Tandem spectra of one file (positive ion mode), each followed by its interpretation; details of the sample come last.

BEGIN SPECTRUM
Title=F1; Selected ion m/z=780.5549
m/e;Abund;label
184.0735;100.0;
146.9819;40.8;
597.4885;24.0;
780.5525;16.9;C42H80NNaO8P+ precursor
721.4813;15.1;C39H71NaO8P+ (loss of C3H9N)
575.5070;11.1;C37H67O4+
598.4886;10.1;
722.4852;7.1;
576.5117;5.8;
185.0760;4.8;
86.0975;4.0;C5H12N+
465.2413;3.2;
END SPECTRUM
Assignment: Tentative composition C42H80NNaO8P+. RT = 438 s

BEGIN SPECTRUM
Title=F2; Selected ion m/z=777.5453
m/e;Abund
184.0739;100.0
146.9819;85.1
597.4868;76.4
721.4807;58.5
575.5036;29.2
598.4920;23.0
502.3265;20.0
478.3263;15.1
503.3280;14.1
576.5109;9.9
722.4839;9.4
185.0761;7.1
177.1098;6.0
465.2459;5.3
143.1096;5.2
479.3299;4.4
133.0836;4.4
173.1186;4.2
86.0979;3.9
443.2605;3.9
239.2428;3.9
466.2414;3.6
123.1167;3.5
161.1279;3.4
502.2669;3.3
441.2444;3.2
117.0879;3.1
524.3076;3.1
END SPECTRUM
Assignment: Losses from the precursor: C4H8 to 721.4807, C6H12O6 to 597.4868. RT = 444 s

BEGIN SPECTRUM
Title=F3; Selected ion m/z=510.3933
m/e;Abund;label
184.0730;100.0;
104.1072;63.9;C5H14NO+
337.2051;46.1;
125.0004;33.1;C2H6O4P+
510.3997;20.8;
478.3298;18.3;
338.2082;9.1;
86.0978;7.9;C5H12N+
355.2165;7.8;
331.2159;7.4;
508.3742;6.2;
181.0280;5.9;
319.1829;5.5;
185.0752;4.4;
502.3378;3.7;
105.1104;3.6;
419.2521;3.1;
87.1034;3.1;
478.2270;3.1;
END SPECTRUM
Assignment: Ion C26H57NO6P+, likely [M+H]+ of C26H56NO6P; structure open. RT = 451 s

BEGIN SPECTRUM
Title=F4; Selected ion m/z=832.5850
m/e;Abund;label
184.0733;100.0;
649.5194;21.9;
146.9819;21.3;
832.5864;13.7;C46H84NNaO8P+ precursor
773.5134;10.5;C43H75NaO8P+ (loss of C3H9N)
650.5171;7.5;
774.5096;5.8;C42H74NNaO8P+ (loss of C4H10)
627.5375;5.4;
651.5385;4.6;
185.0740;4.5;
647.4987;4.0;
830.5558;3.9;
502.3239;3.6;
478.3300;3.3;
575.5057;3.3;
END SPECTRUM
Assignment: Tentative composition C46H84NNaO8P+. RT = 452 s

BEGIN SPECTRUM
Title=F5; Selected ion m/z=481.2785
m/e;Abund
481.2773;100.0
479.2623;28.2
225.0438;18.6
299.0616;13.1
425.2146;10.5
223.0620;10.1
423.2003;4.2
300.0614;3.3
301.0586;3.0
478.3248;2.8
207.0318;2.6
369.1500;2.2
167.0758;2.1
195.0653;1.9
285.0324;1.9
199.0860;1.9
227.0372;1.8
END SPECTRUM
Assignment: Likely siloxane background ion. RT = 454 s

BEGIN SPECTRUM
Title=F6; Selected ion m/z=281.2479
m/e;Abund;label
133.1012;100.0;C10H13+ (loss of C8H20O2)
95.0850;96.2;C7H11+ (loss of C11H22O2)
119.0854;80.5;C9H11+ (loss of C9H22O2)
109.1013;77.1;C8H13+ (loss of C10H20O2)
105.0691;64.6;C8H9+ (loss of C10H24O2)
147.1172;51.4;C11H15+ (loss of C7H18O2)
107.0856;51.1;C8H11+ (loss of C10H22O2)
161.1325;40.9;
121.1012;38.9;C9H13+ (loss of C9H20O2)
245.2279;31.2;C18H29+ (loss of 2 H2O)
91.0551;27.8;C7H7+ (loss of C11H26O2)
97.1020;27.3;C7H13+ (loss of C11H20O2)
111.0779;25.0;
149.1359;20.5;
96.0911;20.0;
81.0720;19.7;
219.2111;19.1;C16H27+ (loss of C2H6O2)
135.1160;18.1;C10H15+ (loss of C8H18O2)
151.1134;18.1;
189.1635;17.8;
137.0937;17.7;
109.0659;16.4;C7H9O+ (loss of C11H24O)
93.0704;15.7;C7H9+ (loss of C11H24O2)
175.1479;15.0;
163.1496;14.9;
111.1147;14.0;C8H15+ (loss of C10H18O2)
148.1231;12.6;
165.1245;12.5;
123.1182;12.3;C9H15+ (loss of C9H18O2)
120.0850;11.5;
97.0645;10.8;C6H9O+ (loss of C12H24O)
145.1040;9.9;
221.2202;9.5;
263.2369;8.5;C18H31O+ (loss of H2O)
179.1470;7.6;
219.0621;7.6;
END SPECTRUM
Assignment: Ion C18H33O2+, likely [M+H]+ of C18H32O2; structure open. RT = 474 s

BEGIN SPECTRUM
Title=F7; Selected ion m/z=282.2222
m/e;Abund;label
282.2230;100.0;C20H28N+ precursor
134.0962;97.0;C9H12N+ (loss of C11H16)
210.1263;20.3;C15H16N+ (loss of C5H12)
211.1390;18.8;
135.0980;9.3;
212.1353;4.2;
134.0644;4.2;
END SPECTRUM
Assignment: Ion C20H28N+, likely [M+H]+ of C20H27N; structure open. A better scan would help confirm this. RT = 487 s.
Possible structures for C20H27N [M+H]+ (probability): N-phenyl-4-(2,4,4-trimethylpentan-2-yl)aniline, CC(C)(C)CC(C)(C)c1ccc(Nc2ccccc2)cc1, p=0.29; DBDPA, CC(C)(C)c1ccc(Nc2ccc(C(C)(C)C)cc2)cc1, p=0.03; something else, p=0.68

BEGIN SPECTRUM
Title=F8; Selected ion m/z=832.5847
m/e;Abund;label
649.5189;100.0;
184.0737;93.1;
146.9813;66.9;C2H5NaO4P+
832.5852;64.8;C46H84NNaO8P+ precursor
773.5098;58.6;C43H75NaO8P+ (loss of C3H9N)
650.5226;39.4;
774.5158;28.0;
627.5353;18.8;
651.5267;12.6;
647.5027;11.0;
775.5308;9.6;C43H77NaO8P+ (loss of C3H7N)
830.5682;8.7;
341.3017;8.1;C21H41O3+
628.5403;7.6;
648.5069;7.5;
771.4923;6.9;
489.2352;5.0;C25H39NaO6P+
772.5001;4.7;
646.4983;3.7;
185.0751;3.4;
342.3068;3.2;
164.9915;3.1;
END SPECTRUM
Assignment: Tentative composition C46H84NNaO8P+. Likely class: Glycerophospholipids. RT = 492 s

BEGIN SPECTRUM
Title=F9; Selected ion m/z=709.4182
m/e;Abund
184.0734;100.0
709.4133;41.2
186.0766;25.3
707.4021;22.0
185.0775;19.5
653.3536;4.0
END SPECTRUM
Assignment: Unknown. RT = 492 s

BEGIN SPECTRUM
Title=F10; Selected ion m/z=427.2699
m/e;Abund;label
195.0654;100.0;C10H11O4+
167.0706;59.2;C9H11O3+
149.0596;45.8;C9H9O2+
223.0625;38.7;
121.0663;29.6;C8H9O+
151.0757;29.1;C9H11O2+
169.0497;23.5;C8H9O4+
123.0805;22.6;C8H11O+
177.0547;22.4;C10H9O3+
169.0858;16.0;C9H13O3+
197.0818;15.6;C10H13O4+
213.0763;14.3;C10H13O5+
141.0553;11.2;C7H9O3+
241.0711;10.8;C11H13O6+ (loss of C12H26O)
196.0672;9.1;
168.0751;7.3;
139.0760;7.3;C8H11O2+
150.0631;6.4;
179.0336;5.4;C9H7O4+
107.0493;4.1;C7H7O+
179.0710;3.6;
151.0403;3.6;
279.1211;3.6;
185.0799;3.6;
223.1369;3.6;
221.0454;3.4;
178.0583;3.4;
124.0847;3.3;
122.0704;3.3;
170.0563;3.3;
194.0503;3.3;
93.0718;3.2;
END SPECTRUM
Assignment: Tentative composition C23H39O7+. RT = 499 s

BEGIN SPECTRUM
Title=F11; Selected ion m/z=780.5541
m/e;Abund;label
146.9815;100.0;
184.0732;81.3;
597.4863;52.2;
780.5540;45.9;C44H79NO8P+ precursor
721.4808;37.8;C41H70O8P+ (loss of C3H9N)
599.5020;32.1;C39H67O4+ (loss of C5H12NO4P)
723.4943;28.9;C41H72O8P+ (loss of C3H7N)
575.5043;25.1;C37H67O4+
598.4905;21.3;
577.5200;17.7;C37H69O4+
722.4840;17.3;
576.5091;9.8;
600.5051;8.4;
724.4988;8.1;
578.5236;4.9;
465.2400;4.3;C25H38O6P+
86.0966;3.9;
164.9924;3.9;
END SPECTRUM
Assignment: Tentative composition C44H79NO8P+. RT = 499 s

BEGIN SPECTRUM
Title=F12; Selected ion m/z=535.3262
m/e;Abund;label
535.3260;100.0;C28H48NaO8+ precursor
279.1585;12.4;
479.2657;8.7;C24H40NaO8+ (loss of C4H8)
282.2785;3.2;
423.2047;2.3;
184.0764;1.6;
179.0670;1.6;C8H12NaO3+
480.2653;1.6;
481.2804;1.3;
280.1543;1.2;
363.1739;1.1;C18H28NaO6+ (loss of C10H20O2)
109.1015;1.0;C8H13+
216.9893;0.8;
143.0879;0.8;
181.0744;0.8;
END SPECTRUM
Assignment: Tentative composition C28H48NaO8+. This ion alone may not settle the call. RT = 509 s

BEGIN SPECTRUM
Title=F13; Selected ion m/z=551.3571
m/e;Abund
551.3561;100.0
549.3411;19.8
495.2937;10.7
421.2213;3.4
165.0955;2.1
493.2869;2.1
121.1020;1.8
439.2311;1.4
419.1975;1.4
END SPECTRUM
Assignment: Losses from the precursor: C4H8 to 495.2937. Small ions: 121.1020 C9H13+. RT = 522 s

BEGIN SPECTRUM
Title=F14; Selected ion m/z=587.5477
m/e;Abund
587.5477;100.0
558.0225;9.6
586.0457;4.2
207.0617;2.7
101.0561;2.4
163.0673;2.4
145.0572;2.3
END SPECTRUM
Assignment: Composition C36H72N2NaO2+; not identified further. This ion alone may not settle the call. RT = 558 s

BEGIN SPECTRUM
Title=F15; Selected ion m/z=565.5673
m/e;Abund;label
310.3104;100.0;C20H40NO+
282.2781;91.8;C18H36NO+
283.2825;22.9;
311.3134;22.7;
309.3244;16.2;C20H41N2+
327.3355;16.0;C20H43N2O+
299.3053;15.6;C18H39N2O+
281.2942;12.6;C18H37N2+
300.3082;3.6;
328.3382;3.2;
END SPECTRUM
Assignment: Likely N-[2-(hexadecanoylamino)ethyl]octadecanamide, CCCCCCCCCCCCCCCCCC(=O)NCCNC(=O)CCCCCCCCCCCCCCC or a close isomer (C36H72N2O2, [M+H]+). RT = 560 s.
Possible structures for C36H72N2O2 [M+H]+ (probability): N-[2-(hexadecanoylamino)ethyl]octadecanamide, CCCCCCCCCCCCCCCCCC(=O)NCCNC(=O)CCCCCCCCCCCCCCC, p=0.73; something else, p=0.27

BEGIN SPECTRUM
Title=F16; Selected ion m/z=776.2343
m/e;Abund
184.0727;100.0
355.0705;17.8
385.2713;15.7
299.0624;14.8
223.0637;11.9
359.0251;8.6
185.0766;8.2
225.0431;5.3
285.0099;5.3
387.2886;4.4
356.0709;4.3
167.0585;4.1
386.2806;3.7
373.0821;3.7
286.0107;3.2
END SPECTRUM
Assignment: Likely siloxane background ion. A better scan would help confirm this. RT = 581 s

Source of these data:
Organism or sample type: Homo sapiens
Instrument: maXis
Study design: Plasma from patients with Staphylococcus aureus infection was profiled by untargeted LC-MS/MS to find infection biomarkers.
Material: plasma
Project: S aureus infection biomarkers
Keywords: GNPS, Metabolomics, plasma, human
